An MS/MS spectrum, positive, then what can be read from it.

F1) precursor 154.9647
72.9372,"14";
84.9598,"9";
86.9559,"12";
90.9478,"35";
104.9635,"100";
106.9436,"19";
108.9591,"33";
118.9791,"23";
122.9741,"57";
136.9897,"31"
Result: Best ion formula, uncertain: C2H3O6S+. tR 1.7 min.

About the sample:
Acquired on: Q Exactive HF
Setting: river, Luxembourg monitoring
Method: LC-HRMS Q Exactive HF, positive mode
Extract: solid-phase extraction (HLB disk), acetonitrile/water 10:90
Material: river surface water
Dataset: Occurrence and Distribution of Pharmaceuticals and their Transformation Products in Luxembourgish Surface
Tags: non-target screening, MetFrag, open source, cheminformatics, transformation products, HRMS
